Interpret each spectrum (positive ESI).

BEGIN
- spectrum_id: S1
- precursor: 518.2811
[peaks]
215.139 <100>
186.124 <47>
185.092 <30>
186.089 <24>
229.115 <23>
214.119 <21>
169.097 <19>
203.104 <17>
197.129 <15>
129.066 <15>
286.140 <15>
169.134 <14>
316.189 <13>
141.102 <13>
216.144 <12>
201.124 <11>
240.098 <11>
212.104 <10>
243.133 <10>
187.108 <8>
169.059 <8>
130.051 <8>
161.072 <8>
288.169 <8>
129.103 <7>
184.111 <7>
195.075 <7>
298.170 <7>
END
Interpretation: By mass alone: 169.134 C9H17N2O+, 141.102 C7H13N2O+, 129.066 C5H9N2O2+. Retention time: 3.2 min.

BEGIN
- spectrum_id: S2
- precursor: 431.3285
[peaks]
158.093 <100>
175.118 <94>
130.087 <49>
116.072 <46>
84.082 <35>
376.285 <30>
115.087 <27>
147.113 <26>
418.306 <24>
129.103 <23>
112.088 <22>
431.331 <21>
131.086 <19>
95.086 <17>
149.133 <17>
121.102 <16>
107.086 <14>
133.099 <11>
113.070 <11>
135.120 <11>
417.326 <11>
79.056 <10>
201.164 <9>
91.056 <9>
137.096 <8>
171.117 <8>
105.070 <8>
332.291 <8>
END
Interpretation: Main product ions: 376.285 C23H38NO3+, 147.113 C6H15N2O2+, 130.087 C6H12NO2+, 129.103 C6H13N2O+, 116.072 C5H10NO2+, 115.087 C5H11N2O+. Ion formula probably C26H43N2O3+. Estimated probability 0.82. Retention time: 5.8 min.

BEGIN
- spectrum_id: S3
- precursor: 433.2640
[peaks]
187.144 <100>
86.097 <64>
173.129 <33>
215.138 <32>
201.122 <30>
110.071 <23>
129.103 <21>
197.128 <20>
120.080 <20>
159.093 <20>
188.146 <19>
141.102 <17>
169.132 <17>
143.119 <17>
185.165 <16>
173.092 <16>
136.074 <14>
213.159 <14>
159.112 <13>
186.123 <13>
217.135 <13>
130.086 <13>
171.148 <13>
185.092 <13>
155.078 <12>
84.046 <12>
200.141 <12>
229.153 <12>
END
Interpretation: C19H37N4O7+; most likely C19H36N4O7 as [M+H]+. No structure assigned. Class: Polypeptides. A better scan would help confirm this. Estimated probability 0.91. Retention time: 3.7 min.

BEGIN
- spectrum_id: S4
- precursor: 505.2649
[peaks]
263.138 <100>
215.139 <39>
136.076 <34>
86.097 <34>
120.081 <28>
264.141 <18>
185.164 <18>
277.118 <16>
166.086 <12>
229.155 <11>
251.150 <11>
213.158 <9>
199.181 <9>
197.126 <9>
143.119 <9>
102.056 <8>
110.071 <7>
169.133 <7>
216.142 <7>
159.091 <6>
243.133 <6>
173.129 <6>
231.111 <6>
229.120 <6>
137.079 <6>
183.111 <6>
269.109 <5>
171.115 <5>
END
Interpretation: Ion formula probably C25H37N4O7+. Estimated probability 0.56. Retention time: 4.2 min.

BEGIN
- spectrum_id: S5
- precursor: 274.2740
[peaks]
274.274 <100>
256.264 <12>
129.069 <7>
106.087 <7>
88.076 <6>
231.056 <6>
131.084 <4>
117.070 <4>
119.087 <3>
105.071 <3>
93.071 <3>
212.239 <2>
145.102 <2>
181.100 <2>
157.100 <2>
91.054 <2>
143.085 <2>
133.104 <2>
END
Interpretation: Mass differences fit H2O to 256.264. Composition C16H36NO2+; not identified further. Retention time: 5.4 min.

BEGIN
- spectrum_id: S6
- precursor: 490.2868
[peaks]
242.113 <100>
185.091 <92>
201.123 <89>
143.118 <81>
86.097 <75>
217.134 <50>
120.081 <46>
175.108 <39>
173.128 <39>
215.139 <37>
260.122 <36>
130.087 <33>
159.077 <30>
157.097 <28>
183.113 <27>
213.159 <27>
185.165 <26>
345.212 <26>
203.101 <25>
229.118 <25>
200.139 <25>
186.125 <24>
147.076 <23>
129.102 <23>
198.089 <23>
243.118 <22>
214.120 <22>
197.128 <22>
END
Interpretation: C21H40N5O8+; most likely C21H39N5O8 as [M+H]+. No structure assigned. A better scan would help confirm this. Estimated probability 0.86. Retention time: 3.7 min.

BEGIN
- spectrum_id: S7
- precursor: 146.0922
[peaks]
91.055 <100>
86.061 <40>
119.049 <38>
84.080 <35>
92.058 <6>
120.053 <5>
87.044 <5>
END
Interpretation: Fragments: 87.044 C4H7O2+, 86.061 C4H8NO+. Ion formula probably C5H12N3O2+. Much of the strong signal is not assigned to this ion. Retention time: 0.9 min.

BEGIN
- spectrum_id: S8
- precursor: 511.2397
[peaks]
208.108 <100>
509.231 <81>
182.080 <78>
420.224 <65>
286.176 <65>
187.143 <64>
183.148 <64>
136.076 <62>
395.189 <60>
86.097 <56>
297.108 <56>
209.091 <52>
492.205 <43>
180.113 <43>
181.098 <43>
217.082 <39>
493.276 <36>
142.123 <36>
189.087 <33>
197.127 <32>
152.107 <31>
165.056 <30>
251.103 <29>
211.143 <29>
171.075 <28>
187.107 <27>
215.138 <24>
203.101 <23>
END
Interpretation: Ion formula probably C23H35N4O9+. Estimated probability 0.76. Retention time: 3.5 min.

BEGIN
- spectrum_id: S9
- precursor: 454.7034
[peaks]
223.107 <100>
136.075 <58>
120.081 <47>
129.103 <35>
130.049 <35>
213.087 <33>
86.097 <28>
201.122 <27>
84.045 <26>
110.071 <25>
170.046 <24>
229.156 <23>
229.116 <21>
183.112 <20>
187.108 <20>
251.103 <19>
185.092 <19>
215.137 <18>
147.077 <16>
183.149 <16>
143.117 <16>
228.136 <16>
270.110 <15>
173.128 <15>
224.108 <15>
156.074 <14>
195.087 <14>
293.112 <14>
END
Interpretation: By mass alone: 147.077 C5H11N2O3+, 129.103 C6H13N2O+, 120.081 C8H10N+, 110.071 C5H8N3+, 86.097 C5H12N+, 84.045 C4H6NO+. Commonly read as 120.081 (phenylalanine immonium), 110.071 (histidine immonium), 86.097 (leucine or isoleucine immonium), though other structures fit. Retention time: 3.7 min.

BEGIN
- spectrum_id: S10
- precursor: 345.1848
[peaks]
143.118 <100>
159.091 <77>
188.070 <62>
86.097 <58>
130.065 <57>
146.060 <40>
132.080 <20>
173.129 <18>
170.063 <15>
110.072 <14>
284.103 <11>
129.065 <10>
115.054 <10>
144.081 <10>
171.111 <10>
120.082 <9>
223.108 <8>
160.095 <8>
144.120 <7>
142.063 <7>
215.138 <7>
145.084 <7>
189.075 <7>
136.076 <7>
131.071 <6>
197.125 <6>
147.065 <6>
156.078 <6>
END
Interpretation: By mass alone: 173.129 C8H17N2O2+, 159.091 C10H11N2+, 143.118 C7H15N2O+, 130.065 C9H8N+, 129.065 C5H9N2O2+, 115.054 C9H7+, 110.072 C5H8N3+, 86.097 C5H12N+. Commonly read as 159.091 (tryptophan immonium), 130.065 (indole methylene), 86.097 (leucine or isoleucine immonium), though other structures fit. Retention time: 4.1 min.

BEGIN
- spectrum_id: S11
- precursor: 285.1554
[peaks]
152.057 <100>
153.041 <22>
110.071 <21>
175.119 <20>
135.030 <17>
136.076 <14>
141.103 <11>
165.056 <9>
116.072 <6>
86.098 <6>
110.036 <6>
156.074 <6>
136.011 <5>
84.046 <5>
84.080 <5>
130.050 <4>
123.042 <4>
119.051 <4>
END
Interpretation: By mass alone: 141.103 C7H13N2O+, 136.076 C8H10NO+, 110.071 C5H8N3+. Commonly read as 110.071 (histidine immonium), though other structures fit. Retention time: 1.2 min.

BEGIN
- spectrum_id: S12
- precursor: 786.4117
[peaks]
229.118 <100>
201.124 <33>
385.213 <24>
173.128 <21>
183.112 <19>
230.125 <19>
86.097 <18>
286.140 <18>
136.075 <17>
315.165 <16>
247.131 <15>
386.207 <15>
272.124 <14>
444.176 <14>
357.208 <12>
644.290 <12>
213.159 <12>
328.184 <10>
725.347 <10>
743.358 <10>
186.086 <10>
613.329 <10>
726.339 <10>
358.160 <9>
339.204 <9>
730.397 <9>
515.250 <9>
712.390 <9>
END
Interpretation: By mass alone: 173.128 C8H17N2O2+, 136.075 C8H10NO+, 86.097 C5H12N+. Commonly read as 136.075 (tyrosine immonium), 86.097 (leucine or isoleucine immonium), though other structures fit. Retention time: 4.5 min.

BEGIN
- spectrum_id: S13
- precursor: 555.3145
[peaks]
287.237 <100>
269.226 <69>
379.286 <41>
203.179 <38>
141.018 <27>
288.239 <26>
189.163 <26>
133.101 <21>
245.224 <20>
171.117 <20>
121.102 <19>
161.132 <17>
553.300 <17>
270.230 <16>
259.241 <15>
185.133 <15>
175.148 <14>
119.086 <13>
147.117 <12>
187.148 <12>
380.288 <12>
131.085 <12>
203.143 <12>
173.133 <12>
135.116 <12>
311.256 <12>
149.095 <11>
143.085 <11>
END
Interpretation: Fragments: 287.237 C20H31O+, 269.226 C20H29+. Ion formula probably C29H47O10+. Estimated probability 0.57. Retention time: 6.8 min.

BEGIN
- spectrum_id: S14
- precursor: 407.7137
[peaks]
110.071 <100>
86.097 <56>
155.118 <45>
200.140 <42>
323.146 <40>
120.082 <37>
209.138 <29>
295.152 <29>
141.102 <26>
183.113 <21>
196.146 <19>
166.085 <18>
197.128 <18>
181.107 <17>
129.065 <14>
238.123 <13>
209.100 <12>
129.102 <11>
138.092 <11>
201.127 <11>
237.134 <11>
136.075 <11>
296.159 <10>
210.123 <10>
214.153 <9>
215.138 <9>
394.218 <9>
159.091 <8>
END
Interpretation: By mass alone: 159.091 C10H11N2+, 155.118 C8H15N2O+, 129.102 C6H13N2O+, 129.065 C5H9N2O2+, 110.071 C5H8N3+. Commonly read as 110.071 (histidine immonium), though other structures fit. Retention time: 4.0 min.

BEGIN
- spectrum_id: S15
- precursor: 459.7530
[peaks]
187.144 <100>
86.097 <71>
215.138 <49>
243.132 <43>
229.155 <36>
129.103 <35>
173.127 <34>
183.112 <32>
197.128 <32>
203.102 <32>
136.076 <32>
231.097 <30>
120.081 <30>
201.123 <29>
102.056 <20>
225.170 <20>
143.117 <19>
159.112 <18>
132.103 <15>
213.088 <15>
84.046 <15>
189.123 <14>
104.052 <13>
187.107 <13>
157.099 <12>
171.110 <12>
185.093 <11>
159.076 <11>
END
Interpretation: By mass alone: 159.076 C6H11N2O3+, 136.076 C8H10NO+, 132.103 C6H14NO2+, 120.081 C8H10N+. Commonly read as 136.076 (tyrosine immonium), 120.081 (phenylalanine immonium), though other structures fit. Retention time: 3.6 min.

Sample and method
Organism or sample type: Kyphosus sandwicensis
Acquired on: maXis
Preparation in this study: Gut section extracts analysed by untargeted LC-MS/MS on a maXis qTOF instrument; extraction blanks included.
Sample: setting: farmed; material: gut (foregut or midgut); treatment: Sargassum diet
Data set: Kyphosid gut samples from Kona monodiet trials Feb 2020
